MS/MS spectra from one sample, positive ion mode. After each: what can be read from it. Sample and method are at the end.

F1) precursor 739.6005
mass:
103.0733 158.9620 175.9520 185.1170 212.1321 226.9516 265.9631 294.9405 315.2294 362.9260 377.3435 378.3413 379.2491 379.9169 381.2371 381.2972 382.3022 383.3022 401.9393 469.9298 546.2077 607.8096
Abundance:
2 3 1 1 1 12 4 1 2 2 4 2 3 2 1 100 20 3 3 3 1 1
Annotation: Likely the lipid MG 18:0 (C21H42O4, [2M+Na]+). This ion alone may not settle the call. Retention time: 13.5 min.

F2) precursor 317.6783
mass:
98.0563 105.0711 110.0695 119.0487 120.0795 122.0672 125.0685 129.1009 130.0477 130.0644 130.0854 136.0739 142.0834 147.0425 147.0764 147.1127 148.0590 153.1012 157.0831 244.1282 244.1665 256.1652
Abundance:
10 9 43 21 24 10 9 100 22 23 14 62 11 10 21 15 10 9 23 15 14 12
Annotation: No formula scored well. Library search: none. Retention time: 3.3 min.

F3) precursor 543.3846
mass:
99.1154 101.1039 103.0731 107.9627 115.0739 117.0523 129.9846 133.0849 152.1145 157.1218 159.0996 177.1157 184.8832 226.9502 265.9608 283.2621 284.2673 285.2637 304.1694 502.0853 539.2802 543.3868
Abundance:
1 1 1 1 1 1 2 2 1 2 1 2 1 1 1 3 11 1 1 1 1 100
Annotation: Tentatively CCCCCCCCCCCCCCCC(=O)OCCOCCOCCOCCOCCOCCO or a related isomer (C28H56O8, [M+Na]+). Likely class: Fatty Acyls. This ion alone may not settle the call. Retention time: 13.3 min.
Peak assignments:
m/z 99.1154 C7H15+
m/z 103.0731 C5H11O2+
m/z 115.0739 C6H11O2+
m/z 117.0523 C5H9O3+
m/z 157.1218 C9H17O2+
m/z 159.0996 C8H15O3+
m/z 283.2621 C18H35O2+
m/z 543.3868 precursor

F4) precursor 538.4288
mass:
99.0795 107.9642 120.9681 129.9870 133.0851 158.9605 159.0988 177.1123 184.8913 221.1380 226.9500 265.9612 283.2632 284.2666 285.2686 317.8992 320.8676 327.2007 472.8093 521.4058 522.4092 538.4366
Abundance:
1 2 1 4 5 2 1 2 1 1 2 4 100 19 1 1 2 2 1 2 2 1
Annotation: Likely CCCCCCCCCCCCCCCC(=O)OCCOCCOCCOCCOCCOCCO or a close isomer (C28H56O8, [M+NH4]+). Likely class: Fatty Acyls. Retention time: 13.3 min.
Structure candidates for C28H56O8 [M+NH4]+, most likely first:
CCCCCCCCCCCCCCCC(=O)OCCOCCOCCOCCOCCOCCO 0.70
none of these 0.30
Peak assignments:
m/z 283.2632 C18H35O2+

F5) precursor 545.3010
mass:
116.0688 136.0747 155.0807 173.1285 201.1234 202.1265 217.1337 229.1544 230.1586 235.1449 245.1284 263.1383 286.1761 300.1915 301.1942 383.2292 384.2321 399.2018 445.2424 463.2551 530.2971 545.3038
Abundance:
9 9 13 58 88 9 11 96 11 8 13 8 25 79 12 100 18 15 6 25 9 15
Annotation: Fragments with one fitting formula: 116.0688 C5H10NO2+. Tentative formulas, best first: C24H46N2NaO10+ (score 0.09, explains 94%). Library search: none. Retention time: 6.4 min.

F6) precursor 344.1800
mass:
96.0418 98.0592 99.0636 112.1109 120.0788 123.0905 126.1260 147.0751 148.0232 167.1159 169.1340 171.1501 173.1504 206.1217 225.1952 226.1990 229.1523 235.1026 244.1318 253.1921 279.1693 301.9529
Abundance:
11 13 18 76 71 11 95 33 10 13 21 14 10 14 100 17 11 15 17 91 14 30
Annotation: Ion formula probably C15H26N3O6+. Retention time: 6.0 min.
Structure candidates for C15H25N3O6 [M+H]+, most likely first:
CCCC1(C(=O)NC(CCC(=O)O)C(=O)O)CCCN1C(=O)CN 0.39
none of these 0.61
Peak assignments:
m/z 96.0418 C5H6NO+
m/z 98.0592 C5H8NO+
m/z 112.1109 C7H14N+
m/z 120.0788 C8H10N+
m/z 123.0905 C7H11N2+
m/z 126.1260 C8H16N+
m/z 147.0751 C5H11N2O3+
m/z 148.0232 C4H6NO5+
m/z 167.1159 C9H15N2O+
m/z 225.1952 C13H25N2O+
m/z 229.1523 C11H21N2O3+

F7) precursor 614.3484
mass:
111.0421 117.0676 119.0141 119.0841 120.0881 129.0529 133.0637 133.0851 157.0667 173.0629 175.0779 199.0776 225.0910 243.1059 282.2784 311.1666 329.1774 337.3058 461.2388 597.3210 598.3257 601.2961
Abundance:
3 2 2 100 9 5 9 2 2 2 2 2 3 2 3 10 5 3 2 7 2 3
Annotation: No formula scored well. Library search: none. Retention time: 12.4 min.

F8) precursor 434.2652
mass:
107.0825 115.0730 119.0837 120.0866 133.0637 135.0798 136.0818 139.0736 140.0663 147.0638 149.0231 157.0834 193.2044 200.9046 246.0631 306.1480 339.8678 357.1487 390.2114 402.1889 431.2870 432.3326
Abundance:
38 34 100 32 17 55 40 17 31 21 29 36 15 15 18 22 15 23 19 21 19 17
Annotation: Tentatively the lipid LPE 16:1 (C21H42NO7P, [M+H-H2O]+). This ion alone may not settle the call. Retention time: 9.6 min.
Peak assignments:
m/z 115.0730 C6H11O2+
m/z 119.0837 C9H11+
m/z 133.0637 C9H9O+
m/z 135.0798 C9H11O+
m/z 139.0736 C8H11O2+
m/z 149.0231 C8H5O3+
m/z 157.0834 C8H13O3+

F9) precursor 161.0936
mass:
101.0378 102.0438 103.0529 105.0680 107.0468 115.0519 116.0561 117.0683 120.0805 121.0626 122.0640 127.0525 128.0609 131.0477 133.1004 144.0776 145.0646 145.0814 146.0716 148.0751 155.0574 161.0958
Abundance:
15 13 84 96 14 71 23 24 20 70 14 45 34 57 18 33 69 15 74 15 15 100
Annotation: Precursor loses C2H6O to 115.0519. Tentative formulas, best first: C11H13O+ (score 0.61, explains 75%). If C11H13O+: main product ions: 145.0646 C10H9O+, 133.1004 C10H13+, 131.0477 C9H7O+, 127.0525 C10H7+, 121.0626 C8H9O+, 117.0683 C9H9+, 115.0519 C9H7+, 107.0468 C7H7O+, 105.0680 C8H9+, 103.0529 C8H7+, 101.0378 C8H5+. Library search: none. Retention time: 10.3 min.

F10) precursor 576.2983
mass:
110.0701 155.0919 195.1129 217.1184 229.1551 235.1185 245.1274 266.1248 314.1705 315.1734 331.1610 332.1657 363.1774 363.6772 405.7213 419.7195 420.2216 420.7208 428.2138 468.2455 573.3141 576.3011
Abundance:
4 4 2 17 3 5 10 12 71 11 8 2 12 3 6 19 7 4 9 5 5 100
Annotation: C28H42N5O8+; most likely C28H41N5O8 as [M+H]+. No structure assigned. A better scan would help confirm this. Retention time: 3.4 min.
Peak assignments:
m/z 110.0701 C5H8N3+
m/z 155.0919 C6H11N4O+
m/z 363.1774 C20H27O6+
m/z 576.3011 precursor

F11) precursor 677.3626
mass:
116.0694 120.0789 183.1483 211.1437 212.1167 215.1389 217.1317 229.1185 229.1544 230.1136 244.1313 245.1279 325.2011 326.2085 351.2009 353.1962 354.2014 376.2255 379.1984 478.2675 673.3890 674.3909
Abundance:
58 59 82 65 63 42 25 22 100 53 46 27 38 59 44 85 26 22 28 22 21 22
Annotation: C36H49N6O7+; most likely C36H48N6O7 as [M+H]+. No structure assigned. Likely class: Polypeptides. A better scan would help confirm this. Retention time: 6.4 min.
Peak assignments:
m/z 116.0694 C5H10NO2+
m/z 120.0789 C8H10N+
m/z 183.1483 C10H19N2O+
m/z 212.1167 C13H14N3+
m/z 217.1317 C13H17N2O+
m/z 244.1313 C15H18NO2+
m/z 326.2085 C21H28NO2+

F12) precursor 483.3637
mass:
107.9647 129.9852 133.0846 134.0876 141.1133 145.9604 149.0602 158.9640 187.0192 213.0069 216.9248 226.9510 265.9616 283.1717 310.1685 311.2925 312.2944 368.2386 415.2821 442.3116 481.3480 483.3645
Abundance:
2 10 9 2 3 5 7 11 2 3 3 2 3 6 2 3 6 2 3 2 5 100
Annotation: No formula scored well. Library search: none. Retention time: 14.3 min.

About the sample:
The study covers: Xenorhabdus, Photorhabdus
Acquired on: impact
Preparation in this study: Bacterial culture extracts analysed by UPLC-HRMS on a Bruker impact QTOF instrument.
Data set: Xenorhabdus Photorhabdus GoetheUni
